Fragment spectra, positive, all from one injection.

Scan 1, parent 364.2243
[219.1501,100] = C13H19N2O+ (loss of C6H11NO3)
[120.0809,95] = C8H10N+
[247.1449,42] = C14H19N2O2+ (loss of C5H11NO2)
[220.1533,14]
[217.1557,13] = C10H21N2O3+ (loss of C9H9NO)
[171.1495,11] = C9H19N2O+ (loss of C10H11NO3)
[86.0966,10] = C5H12N+
[173.1295,8] = C8H17N2O2+ (loss of C11H13NO2)
[121.0847,7]
[248.1495,6]
[199.1453,5] = C10H19N2O2+ (loss of C9H11NO2)
[201.1243,4]
[166.0869,4]
[253.1194,3]
[143.1186,3]
[103.0536,3]
[118.0867,3]
[203.1232,3]
[129.1015,2]
[364.2246,2] = C19H30N3O4+ (precursor)
[231.1162,2]
Identity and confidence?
[M+H]+ of C19H29N3O4; a weak lead is Val-Phe-Val, CC(C)C(N)C(=O)NC(Cc1ccccc1)C(=O)NC(C(=O)O)C(C)C or something close to it. Class: Polypeptides. Estimated probability 0.52. RT = 2.6 min.
Possible structures for C19H29N3O4 [M+H]+ (probability): Phe-Val-Val, CC(C)C(NC(=O)C(NC(=O)C(N)Cc1ccccc1)C(C)C)C(=O)O (30%); Val-Phe-Val, CC(C)C(N)C(=O)NC(Cc1ccccc1)C(=O)NC(C(=O)O)C(C)C (5%); something else (65%)

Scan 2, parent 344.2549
[86.0964,100] = C5H12N+
[185.1652,97] = C10H21N2O+ (loss of C7H13NO3)
[213.1609,56] = C11H21N2O2+ (loss of C6H13NO2)
[231.1707,10] = C11H23N2O3+ (loss of C6H11NO)
[199.1796,8] = C11H23N2O+ (loss of C6H11NO3)
[186.1696,8]
[183.1504,8] = C10H19N2O+ (loss of C7H15NO3)
[229.1562,8] = C11H21N2O3+ (loss of C6H13NO)
[132.1021,6] = C6H14NO2+
[214.1627,6]
[245.1863,5] = C12H25N2O3+ (loss of C5H9NO)
[342.2425,5]
[120.0800,5] = C8H10N+
[227.1745,4] = C12H23N2O2+ (loss of C5H11NO2)
[211.1444,4] = C11H19N2O2+ (loss of C6H15NO2)
[87.0984,4]
[84.0809,2]
[215.1376,2]
[128.1069,2]
What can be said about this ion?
[M+H]+ of C17H33N3O4; a weak lead is Val-Leu-Ile, CCC(C)C(NC(=O)C(CC(C)C)NC(=O)C(N)C(C)C)C(=O)O or something close to it. Estimated probability 0.51. RT = 2.6 min

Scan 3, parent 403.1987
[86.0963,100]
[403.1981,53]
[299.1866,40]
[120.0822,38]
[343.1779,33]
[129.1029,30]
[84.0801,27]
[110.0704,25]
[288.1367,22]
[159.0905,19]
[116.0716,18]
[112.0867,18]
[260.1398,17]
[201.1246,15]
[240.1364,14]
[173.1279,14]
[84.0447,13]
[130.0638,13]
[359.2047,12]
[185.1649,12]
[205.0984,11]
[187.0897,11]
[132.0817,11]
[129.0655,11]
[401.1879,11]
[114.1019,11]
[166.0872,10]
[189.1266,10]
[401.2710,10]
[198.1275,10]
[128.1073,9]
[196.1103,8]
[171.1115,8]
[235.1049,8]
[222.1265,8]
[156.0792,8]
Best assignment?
Neutral losses: C2H4O2 to 343.1779. Fragments with one fitting formula: 132.0817 C9H10N+, 129.1029 C6H13N2O+, 129.0655 C5H9N2O2+, 116.0716 C5H10NO2+, 114.1019 C5H12N3+, 112.0867 C5H10N3+, 86.0963 C5H12N+, 84.0801 C5H10N+, 84.0447 C4H6NO+. Often a marker: 86.0963 (leucine or isoleucine immonium), 84.0801 (lysine or pipecolate immonium); isomers are possible. Formula: undetermined. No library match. RT = 2.5 min

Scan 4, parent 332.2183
[173.1290,100] = C8H17N2O2+ (loss of C7H13NO3)
[86.0965,63] = C5H12N+
[201.1241,46] = C9H17N2O3+ (loss of C6H13NO2)
[120.0812,20] = C8H10N+
[219.1355,16] = C9H19N2O4+ (loss of C6H11NO)
[128.1071,13] = C7H14NO+
[174.1310,9]
[164.1087,6]
[129.1044,5]
[132.1014,5] = C6H14NO2+
[84.0815,5] = C5H10N+
[144.0820,4] = C10H10N+ (loss of C5H20N2O5)
[202.1275,4]
[245.1883,4]
[87.0993,4]
[118.0661,3]
[272.1704,3]
[130.0652,3]
[114.0937,3]
[227.1748,3]
[175.1182,3]
[87.0553,3]
[259.1516,3]
[136.0779,3]
[188.0770,3]
[249.1605,2]
[110.0715,2]
[124.0764,2]
[121.0840,2]
[98.0609,2]
[96.0807,2]
[132.0784,2]
[146.0602,2]
[220.1395,2]
[122.0600,2]
[245.1294,2]
What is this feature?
[M+H]+ of C15H29N3O5; a weak lead is Ser-Ile-Leu, CCC(C)C(NC(=O)C(N)CO)C(=O)NC(CC(C)C)C(=O)O or something close to it. Class: Carboxylic acids and derivatives. Estimated probability 0.51. RT = 2.6 min.
Possible structures for C15H29N3O5 [M+H]+ (probability): Ser-Ile-Ile, CCC(C)C(NC(=O)C(NC(=O)C(N)CO)C(C)CC)C(=O)O (16%); Ser-Ile-Leu, CCC(C)C(NC(=O)C(N)CO)C(=O)NC(CC(C)C)C(=O)O (10%); Ser-Leu-Leu, CC(C)CC(NC(=O)C(CC(C)C)NC(=O)C(N)CO)C(=O)O (4%); Ser-Leu-Ile, CCC(C)C(NC(=O)C(CC(C)C)NC(=O)C(N)CO)C(=O)O (4%); something else (66%)

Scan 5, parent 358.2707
[86.0964,100] = C5H12N+
[199.1811,80] = C11H23N2O+ (loss of C7H13NO3)
[227.1761,44] = C12H23N2O2+ (loss of C6H13NO2)
[245.1870,16] = C12H25N2O3+ (loss of C6H11NO)
[200.1833,10]
[87.0989,6]
[228.1797,6]
[84.0809,4] = C5H10N+
[128.1100,4]
[189.0386,4]
[129.1034,3]
[132.1024,3]
[156.0806,3]
[358.2755,2]
[191.0390,2]
[130.0881,2]
[190.0409,2]
Which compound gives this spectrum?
Likely formula C18H35N3O4 ([M+H]+, ion C18H36N3O4+). Estimated probability 0.97. RT = 2.7 min.
Possible structures for C18H35N3O4 [M+H]+ (probability): Leu-leu-leu, CC(C)CC(N)C(=O)NC(CC(C)C)C(=O)NC(CC(C)C)C(=O)O (15%); Ile-Ile-Ile, CCC(C)C(N)C(=O)NC(C(=O)NC(C(=O)O)C(C)CC)C(C)CC (4%); something else (81%)

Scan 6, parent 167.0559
[149.0454,100] = C6H13S2+ (loss of H2O)
[167.0560,69] = C6H15OS2+ (precursor)
[133.0136,33] = C5H9S2+ (loss of CH6O)
[151.0244,31] = C5H11OS2+ (loss of CH4)
[150.0465,12]
[134.0144,5]
[115.0026,5]
[152.0250,4]
[84.9597,2]
[120.0813,2]
What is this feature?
Tentative composition C6H15OS2+. This ion alone may not settle the call. Estimated probability 0.89. RT = 2.7 min

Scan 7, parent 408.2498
[199.1815,100] = C11H23N2O+
[86.0964,92] = C5H12N+
[227.1760,44] = C12H23N2O2+ (loss of C9H11NO3)
[295.1656,14] = C15H23N2O4+ (loss of C6H11NO)
[120.0809,12] = C8H10N+
[136.0758,10] = C8H10NO+
[200.1850,10]
[129.1024,9] = C6H13N2O+
[84.0808,6] = C5H10N+
[182.0813,5] = C9H12NO3+
[87.0994,5]
[228.1797,4]
[165.0564,3]
[112.0871,3]
[296.1701,3]
[156.0782,3]
[110.0709,3]
[408.2462,2] = C21H34N3O5+ (precursor)
[130.0647,2]
[116.0725,2]
[159.0919,2]
[170.0604,2]
Best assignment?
[M+H]+ of C21H33N3O5; probably Leu-Leu-Tyr, CC(C)CC(N)C(=O)NC(CC(C)C)C(=O)NC(Cc1ccc(O)cc1)C(=O)O or a near isomer. Estimated probability 0.88. RT = 2.5 min.
Possible structures for C21H33N3O5 [M+H]+ (probability): Leu-Leu-Tyr, CC(C)CC(N)C(=O)NC(CC(C)C)C(=O)NC(Cc1ccc(O)cc1)C(=O)O (7%); Leu-Ile-Tyr, CCC(C)C(NC(=O)C(N)CC(C)C)C(=O)NC(Cc1ccc(O)cc1)C(=O)O (5%); Ile-Leu-Tyr, CCC(C)C(N)C(=O)NC(CC(C)C)C(=O)NC(Cc1ccc(O)cc1)C(=O)O (3%); something else (85%)

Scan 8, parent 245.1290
[245.1299,100] = C14H17N2O2+ (precursor)
[120.0810,66] = C8H10N+ (loss of C6H7NO2)
[86.0963,17] = C5H12N+ (loss of C9H5NO2)
[98.0594,17] = C5H8NO+ (loss of C9H9NO)
[154.0735,14] = C7H10N2O2+•
[130.0647,12] = C9H8N+ (loss of C5H9NO2)
[217.1374,11]
[144.0813,8] = C10H10N+ (loss of C4H7NO2)
[121.0836,6]
[132.1067,6]
[153.0695,5] = C12H9+ (loss of C2H8N2O2)
[132.0820,5] = C9H10N+ (loss of C5H7NO2)
[199.0864,4] = C12H11N2O+ (loss of C2H6O)
[227.0623,4]
[223.0172,4]
[180.0803,4] = C13H10N+ (loss of CH7NO2)
[188.0716,4] = C11H10NO2+ (loss of C3H7N)
[133.0554,4]
[93.0686,3]
[171.0929,3] = C11H11N2+ (loss of C3H6O2)
[175.1206,3]
[221.0718,3]
[97.0334,3]
[128.0670,3]
[206.9800,3]
[87.1042,3]
[97.0774,3]
[201.1016,3] = C12H13N2O+ (loss of C2H4O)
[215.1544,3]
[115.1058,3]
[160.0948,3]
[133.0766,3]
[125.0706,2]
[105.0659,2]
[152.0595,2]
[155.0874,2]
Which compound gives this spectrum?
Likely formula C14H16N2O2 ([M+H]+, ion C14H17N2O2+). Estimated probability 0.75. RT = 2.7 min.
Possible structures for C14H16N2O2 [M+H]+ (probability): cyclo(L-Phe-D-Pro), O=C1NC(Cc2ccccc2)C(=O)N2CCCC12 (34%); something else (66%)

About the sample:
Organism: Eggerthella lenta
Instrument: maXis
Preparation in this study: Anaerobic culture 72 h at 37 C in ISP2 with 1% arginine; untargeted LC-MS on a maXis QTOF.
Run details: medium: ISP2 with 1% arginine; method: maXis; strain: DSM11767; time: 72 h; setting: anaerobic, 37 C
Title: UCSF E lenta cultures of 30 isolates
